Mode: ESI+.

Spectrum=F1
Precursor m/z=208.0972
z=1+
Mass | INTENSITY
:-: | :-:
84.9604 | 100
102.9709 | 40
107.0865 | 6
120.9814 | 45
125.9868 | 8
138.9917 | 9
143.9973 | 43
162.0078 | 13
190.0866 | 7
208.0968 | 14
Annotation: Tentative composition C11H14NO3+. The call may need more than this one scan. Some main peaks are unassigned, so the spectrum may be mixed. Retention time: 1144 s.

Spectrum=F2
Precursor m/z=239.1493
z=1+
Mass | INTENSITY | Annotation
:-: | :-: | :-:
57.0707 | 6 | C4H9+ (C6H14O6 lost)
69.0705 | 10 | C5H9+ (C5H14O6 lost)
81.0706 | 6 | C6H9+ (C4H14O6 lost)
89.0604 | 100 | C4H9O2+ (piece *CCOCCO)
95.0863 | 19 | C7H11+ (C3H12O6 lost)
107.0708 | 6 | C4H11O3+ (piece *OCCOCCO)
109.1014 | 4 | C8H13+ (C2H10O6 lost)
123.0806 | 4 | C8H11O+ (C2H12O5 lost)
133.0864 | 44 | C6H13O3+ (piece *CCOCCOCCO)
198.1858 | 6 | 
Annotation: Likely pentaethylene glycol, OCCOCCOCCOCCOCCO (C10H22O6, [M+H]+). Retention time: 1140 s.
Possible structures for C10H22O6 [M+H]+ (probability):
pentaethylene glycol, OCCOCCOCCOCCOCCO, p=0.75
other, p=0.25

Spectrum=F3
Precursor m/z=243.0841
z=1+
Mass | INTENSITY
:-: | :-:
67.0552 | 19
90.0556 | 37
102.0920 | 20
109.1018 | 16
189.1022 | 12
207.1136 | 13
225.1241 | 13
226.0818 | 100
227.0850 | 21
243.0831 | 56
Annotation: By mass alone: 90.0556 C3H8NO2+. Retention time: 1151 s.

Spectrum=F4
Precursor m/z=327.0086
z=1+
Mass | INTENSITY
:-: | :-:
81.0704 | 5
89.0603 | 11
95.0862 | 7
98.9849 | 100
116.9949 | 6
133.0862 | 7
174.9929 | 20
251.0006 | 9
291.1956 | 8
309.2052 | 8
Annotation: Tentative composition C9H19Cl3O4P+. Retention time: 1155 s.

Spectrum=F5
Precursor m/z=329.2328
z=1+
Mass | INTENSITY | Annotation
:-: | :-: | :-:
67.0550 | 22 | C5H7+
81.0706 | 42 | C6H9+
90.9774 | 37 | 
95.0863 | 33 | C7H11+
98.9850 | 83 | 
99.0811 | 40 | C6H11O+
125.0965 | 44 | C8H13O+
275.2019 | 41 | C18H27O2+ (3 H2O lost)
293.2113 | 100 | 
311.2224 | 60 | C18H31O4+ (H2O lost)
Annotation: Ion formula C18H33O5+; adduct and structure open. Retention time: 1141 s.

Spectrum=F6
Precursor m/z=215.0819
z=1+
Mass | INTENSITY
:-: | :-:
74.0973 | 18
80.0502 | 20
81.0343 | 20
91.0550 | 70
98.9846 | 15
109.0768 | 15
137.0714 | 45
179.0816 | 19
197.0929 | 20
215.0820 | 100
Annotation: Ion formula C12H11N2O2+; adduct and structure open. Retention time: 1138 s.

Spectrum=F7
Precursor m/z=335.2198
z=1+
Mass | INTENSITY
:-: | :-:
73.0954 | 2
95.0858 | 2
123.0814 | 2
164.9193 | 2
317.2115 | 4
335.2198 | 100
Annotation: C18H32NaO4+; most likely C18H32O4 as [M+Na]+. No structure assigned. Retention time: 1141 s.

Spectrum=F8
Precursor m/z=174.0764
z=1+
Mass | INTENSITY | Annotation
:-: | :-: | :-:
68.0501 | 54 | C4H6N+ (C3H6O4 lost)
80.0503 | 64 | C5H6N+ (C2H6O4 lost)
88.0222 | 45 | 
98.9848 | 100 | 
108.0451 | 80 | C6H6NO+ (CH6O3 lost)
110.0604 | 42 | C6H8NO+ (CH2O2 + H2O lost)
119.0858 | 43 | 
126.0555 | 88 | C6H8NO2+ (CH4O2 lost)
128.0711 | 55 | C6H10NO2+ (CH2O2 lost)
174.0779 | 72 | C7H12NO4+ (precursor)
Annotation: Tentative composition C7H12NO4+. Retention time: 1144 s.

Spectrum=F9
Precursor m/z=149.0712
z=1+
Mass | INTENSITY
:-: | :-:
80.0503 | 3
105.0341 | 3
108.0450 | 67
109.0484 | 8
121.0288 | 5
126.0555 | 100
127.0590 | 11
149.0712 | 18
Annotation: Tentative composition C8H9N2O+. Some main peaks are unassigned, so the spectrum may be mixed. Retention time: 1131 s.

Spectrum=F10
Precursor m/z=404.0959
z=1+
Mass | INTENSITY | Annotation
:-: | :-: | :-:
152.0169 | 7 | C7H6NOS+
164.0171 | 20 | C8H6NOS+
165.0250 | 2 | C8H7NOS+•
328.0988 | 2 | C21H14NO3+ (C2H4OS lost)
360.0707 | 4 | C21H14NO3S+ (C2H4O lost)
361.0738 | 3 | 
372.0693 | 2 | 
374.0945 | 11 | 
388.0670 | 4 | 
404.0970 | 100 | C23H18NO4S+ (precursor)
Annotation: Tentative composition C23H18NO4S+. Retention time: 1154 s.

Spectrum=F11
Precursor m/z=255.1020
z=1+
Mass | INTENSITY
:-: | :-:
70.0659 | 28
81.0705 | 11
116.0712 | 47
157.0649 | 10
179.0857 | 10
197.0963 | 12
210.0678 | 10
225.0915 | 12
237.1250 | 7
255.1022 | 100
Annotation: Precursor loses CH2O to 225.0915. By mass alone: 116.0712 C5H10NO2+, 81.0705 C6H9+, 70.0659 C4H8N+. Retention time: 1143 s.

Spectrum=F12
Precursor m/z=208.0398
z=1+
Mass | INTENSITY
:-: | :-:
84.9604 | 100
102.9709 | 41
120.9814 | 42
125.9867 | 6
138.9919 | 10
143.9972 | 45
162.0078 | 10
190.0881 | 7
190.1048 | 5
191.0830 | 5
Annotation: Reads as calcium adduct ion (CaC7H10N3O2+). Retention time: 1151 s.

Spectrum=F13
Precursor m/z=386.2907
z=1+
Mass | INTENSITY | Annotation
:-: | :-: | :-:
81.0705 | 28 | C6H9+
87.0448 | 24 | C4H7O2+
90.0558 | 100 | C3H8NO2+
95.0862 | 24 | C7H11+
109.1014 | 10 | C8H13+
121.0651 | 22 | C8H9O+
177.1277 | 24 | C12H17O+
207.1023 | 11 | C12H15O3+ (C9H25NO2 lost)
350.2690 | 23 | 
368.2807 | 42 | C21H38NO4+ (H2O lost)
Annotation: A weak lead: FA 18:1;O2 amide of alanine, C21H39NO5, [M+H]+. Retention time: 1149 s.

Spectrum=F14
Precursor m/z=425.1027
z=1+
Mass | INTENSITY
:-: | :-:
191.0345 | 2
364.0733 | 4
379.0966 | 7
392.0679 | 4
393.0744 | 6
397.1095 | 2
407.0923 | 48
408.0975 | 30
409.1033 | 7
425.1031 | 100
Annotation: Tentative composition C26H17O6+. This ion alone may not settle the call. Retention time: 1136 s.

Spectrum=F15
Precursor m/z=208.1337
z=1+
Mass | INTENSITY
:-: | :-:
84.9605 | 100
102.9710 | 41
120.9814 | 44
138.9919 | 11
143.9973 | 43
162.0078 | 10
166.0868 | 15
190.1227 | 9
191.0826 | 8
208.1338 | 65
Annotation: Tentative composition C12H18NO2+. The call may need more than this one scan. Some main peaks are unassigned, so the spectrum may be mixed. Retention time: 1153 s.

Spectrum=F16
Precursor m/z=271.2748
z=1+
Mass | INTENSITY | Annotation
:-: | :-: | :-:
57.0709 | 6 | C4H9+
71.0863 | 5 | C5H11+
72.0817 | 5 | C4H10N+ (C12H25NO lost)
95.0861 | 5 | C7H11+ (C9H24N2O lost)
109.1018 | 6 | C8H13+ (C8H22N2O lost)
183.1755 | 5 | C12H23O+ (C4H12N2 lost)
240.2329 | 100 | C15H30NO+ (CH5N lost)
241.2364 | 23 | 
254.2488 | 13 | C16H32NO+ (NH3 lost)
271.2750 | 50 | C16H35N2O+ (precursor)
Annotation: [M+H]+ of C16H34N2O; a weak lead is N-[3-(methylamino)propyl]dodecanamide, CCCCCCCCCCCC(=O)NCCCNC or something close to it. Retention time: 1145 s.
Possible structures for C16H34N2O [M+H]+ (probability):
N-[3-(methylamino)propyl]dodecanamide, CCCCCCCCCCCC(=O)NCCCNC, p=0.64
other, p=0.36

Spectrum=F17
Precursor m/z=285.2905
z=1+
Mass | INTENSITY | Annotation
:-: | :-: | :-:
57.0707 | 5 | C4H9+
71.0862 | 6 | C5H11+
81.0706 | 2 | 
86.0970 | 5 | C5H12N+ (C12H25NO lost)
95.0863 | 7 | C7H11+ (C10H26N2O lost)
109.1016 | 5 | C8H13+ (C9H24N2O lost)
183.1752 | 6 | C12H23O+ (C5H14N2 lost)
240.2329 | 100 | C15H30NO+ (C2H7N lost)
241.2361 | 27 | 
285.2908 | 68 | C17H37N2O+ (precursor)
Annotation: [M+H]+ of C17H36N2O; probably N-[3-(Dimethylamino)propyl]dodecanamide, CCCCCCCCCCCC(=O)NCCCN(C)C or a near isomer. Class: Fatty Acyls. Retention time: 1156 s.
Possible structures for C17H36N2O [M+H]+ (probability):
N-[3-(Dimethylamino)propyl]dodecanamide, CCCCCCCCCCCC(=O)NCCCN(C)C, p=0.89
other, p=0.11

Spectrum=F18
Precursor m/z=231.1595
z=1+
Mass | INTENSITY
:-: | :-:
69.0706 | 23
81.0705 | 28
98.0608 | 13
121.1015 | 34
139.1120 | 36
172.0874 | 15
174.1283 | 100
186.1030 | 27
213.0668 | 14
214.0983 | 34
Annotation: Tentative composition C12H23O4+. Some main peaks are unassigned, so the spectrum may be mixed. Retention time: 1148 s.

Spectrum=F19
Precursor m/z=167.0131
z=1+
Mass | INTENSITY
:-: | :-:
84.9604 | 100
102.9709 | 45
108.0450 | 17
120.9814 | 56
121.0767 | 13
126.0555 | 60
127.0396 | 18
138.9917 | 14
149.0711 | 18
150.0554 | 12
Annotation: Reads as calcium adduct ion (CaC5H7N2O2+). Retention time: 1146 s.

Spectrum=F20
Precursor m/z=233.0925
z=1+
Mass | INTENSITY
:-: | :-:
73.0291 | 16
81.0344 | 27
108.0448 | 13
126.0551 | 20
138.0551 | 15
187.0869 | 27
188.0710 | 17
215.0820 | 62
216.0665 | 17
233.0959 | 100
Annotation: Precursor loses NH3 to 216.0665, H2O to 215.0820, CH3NO to 188.0710, CH2O2 to 187.0869. By mass alone: 126.0551 C6H8NO2+, 108.0448 C6H6NO+, 73.0291 C3H5O2+. Retention time: 1132 s.

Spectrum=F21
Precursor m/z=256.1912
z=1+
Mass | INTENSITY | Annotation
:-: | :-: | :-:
67.0550 | 8 | C5H7+ (C9H19NO3 lost)
70.0660 | 72 | C4H8N+ (C10H18O3 lost)
81.0707 | 23 | C6H9+ (C8H17NO3 lost)
116.0712 | 100 | C5H10NO2+ (C9H16O lost)
123.1176 | 14 | C9H15+ (C5H11NO3 lost)
142.1230 | 8 | C8H16NO+ (C6H10O2 lost)
145.1016 | 8 | C11H13+ (C3H13NO3 lost)
157.0652 | 26 | 
185.1329 | 11 | C14H17+ (H9NO3 lost)
256.1905 | 17 | C14H26NO3+ (precursor)
Annotation: C14H26NO3+; most likely C14H25NO3 as [M+H]+. No structure assigned. Class: Carboxylic acids and derivatives. Retention time: 1144 s.

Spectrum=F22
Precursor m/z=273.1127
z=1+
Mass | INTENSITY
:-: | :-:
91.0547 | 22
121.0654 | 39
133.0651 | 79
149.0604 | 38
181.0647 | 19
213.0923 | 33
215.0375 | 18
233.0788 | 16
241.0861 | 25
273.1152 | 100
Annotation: Precursor loses CH4O to 241.0861, C2H4O2 to 213.0923. Formula candidates: C16H17O4+ (score 0.88, explains 65%). Top candidate: [M+H]+ of C16H16O4. Under C16H17O4+: peaks explained: 213.0923 C14H13O2+, 181.0647 C13H9O+, 149.0604 C9H9O2+, 133.0651 C9H9O+, 121.0654 C8H9O+, 91.0547 C7H7+. Retention time: 1140 s.

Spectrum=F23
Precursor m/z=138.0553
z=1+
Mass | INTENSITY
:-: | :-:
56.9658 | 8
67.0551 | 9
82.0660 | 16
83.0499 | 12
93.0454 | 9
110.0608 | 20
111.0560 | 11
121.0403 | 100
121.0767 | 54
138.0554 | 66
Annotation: Tentative composition C7H8NO2+. Some main peaks are unassigned, so the spectrum may be mixed. Retention time: 1152 s.

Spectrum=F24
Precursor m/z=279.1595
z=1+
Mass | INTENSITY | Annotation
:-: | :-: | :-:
57.0707 | 14 | C4H9+
67.0551 | 35 | C5H7+
79.0550 | 9 | C6H7+
81.0706 | 44 | C6H9+ (C10H14O4 lost)
95.0863 | 31 | C7H11+ (C9H12O4 lost)
109.1018 | 14 | C8H13+ (C8H10O4 lost)
113.0967 | 9 | C7H13O+ (C9H10O3 lost)
149.0238 | 100 | C8H5O3+ (C8H18O lost)
150.0266 | 16 | 
219.0572 | 14 | 
Annotation: C16H23O4+; most likely C16H22O4 as [M+H]+. No structure assigned. Class: Benzene and substituted derivatives. Retention time: 1138 s.
Possible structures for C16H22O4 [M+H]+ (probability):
Dibutyl phthalate, CCCCOC(=O)c1ccccc1C(=O)OCCCC, p=0.30
Diisobutyl phthalate, CC(C)COC(=O)c1ccccc1C(=O)OCC(C)C, p=0.08
other, p=0.62

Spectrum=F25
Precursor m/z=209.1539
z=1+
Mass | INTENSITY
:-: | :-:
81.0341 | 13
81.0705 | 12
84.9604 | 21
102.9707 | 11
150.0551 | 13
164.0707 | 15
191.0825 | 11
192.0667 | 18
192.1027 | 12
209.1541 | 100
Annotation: By mass alone: 81.0705 C6H9+, 81.0341 C5H5O+. Retention time: 1160 s.

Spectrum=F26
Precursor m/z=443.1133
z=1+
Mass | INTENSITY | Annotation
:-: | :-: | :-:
73.0293 | 5 | C3H5O2+
380.2439 | 3 | 
392.0680 | 7 | 
398.2535 | 4 | 
407.0924 | 48 | C26H15O5+ (2 H2O lost)
408.0970 | 30 | 
409.0991 | 4 | 
425.0460 | 4 | 
425.1033 | 100 | C26H17O6+ (H2O lost)
426.1065 | 36 | 
Annotation: C26H19O7+; most likely C26H18O7 as [M+H]+. No structure assigned. Retention time: 1135 s.

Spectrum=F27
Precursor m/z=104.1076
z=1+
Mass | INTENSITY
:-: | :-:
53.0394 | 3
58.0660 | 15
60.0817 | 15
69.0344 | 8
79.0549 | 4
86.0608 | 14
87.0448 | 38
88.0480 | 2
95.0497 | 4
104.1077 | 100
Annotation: Ion formula C5H14NO+; adduct and structure open. Retention time: 1148 s.

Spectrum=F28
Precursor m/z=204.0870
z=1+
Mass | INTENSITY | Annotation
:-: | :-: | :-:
81.0342 | 36 | C5H5O+ (C3H9NO4 lost)
85.0292 | 45 | C4H5O2+ (C4H9NO3 lost)
97.0292 | 46 | C5H5O2+ (C3H9NO3 lost)
109.0289 | 21 | C6H5O2+ (C2H9NO3 lost)
126.0555 | 29 | C6H8NO2+ (C2H6O3 lost)
144.0662 | 33 | C6H10NO3+ (C2H4O2 lost)
149.0238 | 100 | 
162.0770 | 22 | C6H12NO4+ (C2H2O lost)
187.0876 | 43 | 
204.0869 | 21 | C8H14NO5+ (precursor)
Annotation: Ion formula C8H14NO5+; adduct and structure open. Retention time: 1133 s.

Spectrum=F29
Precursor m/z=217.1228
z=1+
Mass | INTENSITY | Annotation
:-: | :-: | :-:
85.0291 | 100 | C4H5O2+ (C10H12 lost)
91.0548 | 26 | C7H7+ (C7H10O2 lost)
95.0496 | 21 | C6H7O+ (C8H10O lost)
117.0704 | 83 | C9H9+ (C5H8O2 lost)
155.0706 | 22 | 
172.0757 | 21 | 
176.0708 | 23 | 
200.0712 | 20 | 
200.1302 | 22 | 
217.1230 | 63 | C14H17O2+ (precursor)
Annotation: C14H17O2+; most likely C14H16O2 as [M+H]+. No structure assigned. Retention time: 1161 s.
Possible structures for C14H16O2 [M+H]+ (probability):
6-methyl-2-(2-phenylethyl)-2,3-dihydropyran-4-one, CC1=CC(=O)CC(CCc2ccccc2)O1, p=0.10
8-phenyloct-7-ene-2,4-dione, CC(=O)CC(=O)CCC=Cc1ccccc1, p=0.06
other, p=0.84

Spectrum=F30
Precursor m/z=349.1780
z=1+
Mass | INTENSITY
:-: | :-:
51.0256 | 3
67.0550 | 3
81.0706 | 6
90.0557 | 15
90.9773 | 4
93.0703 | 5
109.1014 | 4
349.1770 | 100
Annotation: By mass alone: 109.1014 C8H13+, 93.0703 C7H9+, 90.0557 C3H8NO2+, 81.0706 C6H9+, 67.0550 C5H7+. Retention time: 1150 s.

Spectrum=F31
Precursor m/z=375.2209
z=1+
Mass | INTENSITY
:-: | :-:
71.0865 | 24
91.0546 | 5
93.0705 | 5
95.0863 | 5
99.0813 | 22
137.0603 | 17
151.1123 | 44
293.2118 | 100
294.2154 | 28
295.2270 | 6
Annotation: By mass alone: 151.1123 C10H15O+, 137.0603 C8H9O2+, 99.0813 C6H11O+, 95.0863 C7H11+. Formula candidates: C19H35O5S+ (score 0.21, explains 72%). Retention time: 1148 s.

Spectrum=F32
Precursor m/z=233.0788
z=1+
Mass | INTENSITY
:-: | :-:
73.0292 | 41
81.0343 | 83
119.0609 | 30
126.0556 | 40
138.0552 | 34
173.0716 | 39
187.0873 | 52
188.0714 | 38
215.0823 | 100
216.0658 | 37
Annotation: By mass alone: 138.0552 C7H8NO2+, 126.0556 C6H8NO2+, 81.0343 C5H5O+, 73.0292 C3H5O2+. Retention time: 1143 s.

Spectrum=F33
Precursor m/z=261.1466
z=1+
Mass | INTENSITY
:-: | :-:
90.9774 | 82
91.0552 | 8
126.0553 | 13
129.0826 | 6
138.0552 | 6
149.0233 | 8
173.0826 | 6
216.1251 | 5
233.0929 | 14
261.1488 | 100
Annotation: Ion formula C14H22NaO3+; adduct and structure open. This ion alone may not settle the call. Retention time: 1144 s.

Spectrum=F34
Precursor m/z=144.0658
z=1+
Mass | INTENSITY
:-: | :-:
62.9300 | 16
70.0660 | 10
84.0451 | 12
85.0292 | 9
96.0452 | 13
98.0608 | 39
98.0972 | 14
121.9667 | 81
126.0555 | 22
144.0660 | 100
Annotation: Ion formula C6H10NO3+; adduct and structure open. Retention time: 1130 s.

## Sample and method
Species: Cyrtopodium glutiniferum
Acquired on: Q Exactive Plus
Preparation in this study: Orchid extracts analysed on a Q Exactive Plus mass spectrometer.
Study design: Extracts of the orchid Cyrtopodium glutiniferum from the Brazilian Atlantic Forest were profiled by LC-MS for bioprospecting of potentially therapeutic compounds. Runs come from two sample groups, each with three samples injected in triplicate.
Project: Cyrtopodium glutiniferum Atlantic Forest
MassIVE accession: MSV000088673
